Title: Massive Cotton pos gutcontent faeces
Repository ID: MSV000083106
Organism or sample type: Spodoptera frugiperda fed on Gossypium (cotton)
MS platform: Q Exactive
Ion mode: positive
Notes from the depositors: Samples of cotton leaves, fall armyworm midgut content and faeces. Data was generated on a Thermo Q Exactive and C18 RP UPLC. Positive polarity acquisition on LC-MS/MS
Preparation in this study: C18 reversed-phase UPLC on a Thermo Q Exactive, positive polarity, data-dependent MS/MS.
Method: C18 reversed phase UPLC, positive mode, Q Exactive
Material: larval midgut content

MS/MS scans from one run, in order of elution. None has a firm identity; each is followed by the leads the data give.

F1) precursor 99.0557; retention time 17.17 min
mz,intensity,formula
99.056,100,precursor
56.050,42,C3H6N+
82.066,36,
81.045,19,C4H5N2+
72.045,17,C3H6NO+
58.029,11,C2H4NO+
57.045,10,C2H5N2+
58.066,10,
71.061,3,C3H7N2+
54.034,2,C3H4N+
58.049,2,
70.066,2,
82.029,2,C4H4NO+
72.081,1,
Which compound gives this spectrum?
Likely formula C4H6N2O ([M+H]+, ion C4H7N2O+). Confidence 0.87.

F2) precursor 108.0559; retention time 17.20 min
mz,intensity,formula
108.056,100,precursor
81.045,11,C4H5N2+
80.050,5,
67.030,3,C3H3N2+
93.058,3,
Identity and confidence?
Likely formula C5H5N3 ([M+H]+, ion C5H6N3+). Confidence 0.85.

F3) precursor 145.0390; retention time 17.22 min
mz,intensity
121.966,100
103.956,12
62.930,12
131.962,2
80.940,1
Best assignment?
Likely inorganic or metal-containing ion. Confidence 0.80.

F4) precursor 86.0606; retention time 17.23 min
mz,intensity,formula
86.061,100,precursor
58.066,73,C3H8N+
69.058,17,
69.054,14,
71.074,8,
71.061,7,
68.050,6,C4H6N+
59.069,5,
69.034,5,C4H5O+
70.066,4,
Annotation?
Likely formula C4H7NO ([M+H]+, ion C4H8NO+). Confidence 0.80.

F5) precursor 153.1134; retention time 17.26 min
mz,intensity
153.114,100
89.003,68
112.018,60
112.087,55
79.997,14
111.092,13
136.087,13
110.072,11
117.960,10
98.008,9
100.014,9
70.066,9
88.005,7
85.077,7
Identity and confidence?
Ion formula C7H13N4+; adduct and structure open.

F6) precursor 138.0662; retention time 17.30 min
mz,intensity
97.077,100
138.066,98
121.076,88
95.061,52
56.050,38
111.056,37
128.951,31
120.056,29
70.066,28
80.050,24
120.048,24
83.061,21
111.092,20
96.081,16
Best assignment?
Ion formula C6H8N3O+; adduct and structure open.

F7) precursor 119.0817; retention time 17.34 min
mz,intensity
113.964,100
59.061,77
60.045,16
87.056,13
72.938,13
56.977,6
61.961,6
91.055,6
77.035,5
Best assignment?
Tentative composition C4H11N2O2+. This scan alone may not settle the call.

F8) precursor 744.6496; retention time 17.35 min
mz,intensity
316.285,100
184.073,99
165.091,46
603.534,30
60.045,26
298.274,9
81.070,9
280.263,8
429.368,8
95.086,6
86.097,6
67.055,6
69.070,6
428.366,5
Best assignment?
By mass alone: 95.086 C7H11+, 86.097 C5H12N+, 81.070 C6H9+, 69.070 C5H9+, 67.055 C5H7+, 60.045 C2H6NO+.

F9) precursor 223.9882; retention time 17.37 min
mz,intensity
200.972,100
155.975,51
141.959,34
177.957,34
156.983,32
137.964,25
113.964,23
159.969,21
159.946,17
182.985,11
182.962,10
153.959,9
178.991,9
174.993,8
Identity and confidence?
Likely inorganic or metal-containing ion. Confidence 0.80.

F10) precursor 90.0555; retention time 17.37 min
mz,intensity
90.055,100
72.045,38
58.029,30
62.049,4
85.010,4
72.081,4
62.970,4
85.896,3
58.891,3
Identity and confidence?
Mass differences fit H2O to 72.045, CH4O to 58.029. By mass alone: 72.045 C3H6NO+, 58.029 C2H4NO+.

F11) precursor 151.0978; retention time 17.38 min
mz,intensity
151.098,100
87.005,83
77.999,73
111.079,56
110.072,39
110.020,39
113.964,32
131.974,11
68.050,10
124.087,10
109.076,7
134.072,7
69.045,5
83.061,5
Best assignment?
Ion formula C7H11N4+; adduct and structure open. Much of the strong signal is not assigned to this ion.

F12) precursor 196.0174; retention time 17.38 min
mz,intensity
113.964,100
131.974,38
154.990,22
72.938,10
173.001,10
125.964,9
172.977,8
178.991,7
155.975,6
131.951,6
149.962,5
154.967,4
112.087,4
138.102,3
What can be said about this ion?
Likely inorganic or metal-containing ion. Confidence 0.80.

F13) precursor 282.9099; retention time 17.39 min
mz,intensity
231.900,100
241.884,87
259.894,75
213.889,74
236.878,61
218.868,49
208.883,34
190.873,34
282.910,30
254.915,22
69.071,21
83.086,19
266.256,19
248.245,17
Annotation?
Likely inorganic or metal-containing ion. Confidence 0.80.

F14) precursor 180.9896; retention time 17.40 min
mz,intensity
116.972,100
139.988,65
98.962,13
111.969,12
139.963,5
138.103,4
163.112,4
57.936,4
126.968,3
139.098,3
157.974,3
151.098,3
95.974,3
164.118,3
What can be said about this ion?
Likely inorganic or metal-containing ion. This scan alone may not settle the call. Confidence 0.78.

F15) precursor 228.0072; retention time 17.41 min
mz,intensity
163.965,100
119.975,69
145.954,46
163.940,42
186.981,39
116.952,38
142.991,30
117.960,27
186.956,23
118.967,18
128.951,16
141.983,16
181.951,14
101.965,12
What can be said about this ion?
Likely inorganic or metal-containing ion. Confidence 0.80.

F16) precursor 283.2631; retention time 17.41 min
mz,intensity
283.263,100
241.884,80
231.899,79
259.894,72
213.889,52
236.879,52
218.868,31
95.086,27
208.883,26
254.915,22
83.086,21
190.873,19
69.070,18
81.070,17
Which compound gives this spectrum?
Tentative composition C18H35O2+. Much of the strong signal is not assigned to this ion.

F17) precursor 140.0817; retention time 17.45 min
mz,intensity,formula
116.972,100,
140.082,87,precursor
98.072,83,C4H8N3+
122.071,63,C6H8N3+
123.055,16,C6H7N2O+
57.935,13,
99.056,10,C4H7N2O+
98.962,9,
99.092,7,
97.076,6,C5H9N2+
123.092,6,
56.050,5,C3H6N+
98.097,5,
82.066,5,C5H8N+
Which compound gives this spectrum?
Likely formula C6H9N3O ([M+H]+, ion C6H10N3O+). Confidence 0.83.

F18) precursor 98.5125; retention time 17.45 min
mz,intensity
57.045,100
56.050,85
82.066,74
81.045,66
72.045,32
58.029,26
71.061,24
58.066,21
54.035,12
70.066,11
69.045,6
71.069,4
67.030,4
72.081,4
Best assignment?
No confident match or formula.

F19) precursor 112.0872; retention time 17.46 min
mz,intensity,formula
112.087,100,precursor
89.003,15,
70.066,12,C4H8N+
95.061,6,C5H7N2+
71.061,6,C3H7N2+
85.077,6,C4H9N2+
79.997,3,
97.064,2,
98.008,1,
54.035,1,C3H4N+
68.050,1,C4H6N+
91.007,1,
50.986,1,
Identity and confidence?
Ion formula C5H10N3+; adduct and structure open. Class: Azoles. Confidence 1.00.

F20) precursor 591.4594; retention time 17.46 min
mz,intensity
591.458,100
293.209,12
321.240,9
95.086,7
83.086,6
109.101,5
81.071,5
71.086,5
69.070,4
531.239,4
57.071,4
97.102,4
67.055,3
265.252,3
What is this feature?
By mass alone: 109.101 C8H13+, 97.102 C7H13+, 95.086 C7H11+, 83.086 C6H11+, 81.071 C6H9+, 71.086 C5H11+, 69.070 C5H9+, 67.055 C5H7+, 57.071 C4H9+. Ranked ion formulas (unconfirmed): C34H64NaO6+, score 0.09.

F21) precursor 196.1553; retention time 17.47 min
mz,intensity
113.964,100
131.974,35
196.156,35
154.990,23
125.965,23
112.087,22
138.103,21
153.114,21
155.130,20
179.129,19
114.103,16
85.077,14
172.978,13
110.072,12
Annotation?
Tentative composition C9H18N5+.

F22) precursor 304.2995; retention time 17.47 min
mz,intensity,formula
304.300,100,precursor
212.237,22,C14H30N+
91.055,20,C7H7+
58.066,6,C3H8N+
288.236,1,
188.235,1,
107.070,1,
239.098,1,
115.989,1,
261.075,1,
169.072,1,
125.087,1,
73.936,1,
62.910,1,
What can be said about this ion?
Tentatively Benzododecinium, CCCCCCCCCCCC[N+](C)(C)Cc1ccccc1 or a related isomer (C21H38N, [M]+). The call may need more than this one scan. Confidence 0.56.
Ranked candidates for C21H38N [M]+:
- 56% Benzododecinium, CCCCCCCCCCCC[N+](C)(C)Cc1ccccc1
- 44% none of these

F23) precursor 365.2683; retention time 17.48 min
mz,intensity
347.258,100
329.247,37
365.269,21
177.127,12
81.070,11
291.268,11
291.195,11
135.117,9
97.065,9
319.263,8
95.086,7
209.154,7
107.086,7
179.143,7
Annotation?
Likely formula C22H36O4 ([M+H]+, ion C22H37O4+).

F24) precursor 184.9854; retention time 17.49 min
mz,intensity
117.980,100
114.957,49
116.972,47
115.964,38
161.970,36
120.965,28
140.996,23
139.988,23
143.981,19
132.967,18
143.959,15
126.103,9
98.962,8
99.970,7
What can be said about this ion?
Likely inorganic or metal-containing ion. Confidence 0.80.

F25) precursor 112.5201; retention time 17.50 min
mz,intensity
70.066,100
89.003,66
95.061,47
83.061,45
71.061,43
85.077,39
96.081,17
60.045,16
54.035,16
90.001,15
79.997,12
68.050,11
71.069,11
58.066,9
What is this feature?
Unknown.

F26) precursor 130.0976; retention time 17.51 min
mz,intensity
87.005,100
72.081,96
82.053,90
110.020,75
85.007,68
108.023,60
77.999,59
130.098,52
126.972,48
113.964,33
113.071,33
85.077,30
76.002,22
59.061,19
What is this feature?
Ion formula C5H12N3O+; adduct and structure open. Much of the strong signal is not assigned to this ion.

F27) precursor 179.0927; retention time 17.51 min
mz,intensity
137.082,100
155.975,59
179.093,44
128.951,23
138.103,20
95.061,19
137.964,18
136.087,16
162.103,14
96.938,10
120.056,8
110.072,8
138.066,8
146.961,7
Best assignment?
Tentative composition C8H11N4O+.

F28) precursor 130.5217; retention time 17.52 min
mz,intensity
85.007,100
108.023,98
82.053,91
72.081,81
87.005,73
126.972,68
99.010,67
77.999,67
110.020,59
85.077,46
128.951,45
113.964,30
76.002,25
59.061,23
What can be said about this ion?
Not annotated.

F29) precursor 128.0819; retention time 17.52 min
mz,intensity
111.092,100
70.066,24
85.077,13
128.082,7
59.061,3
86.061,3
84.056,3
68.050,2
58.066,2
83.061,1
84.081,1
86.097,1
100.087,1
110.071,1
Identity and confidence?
Tentative composition C5H10N3O+. Much of the strong signal is not assigned to this ion.
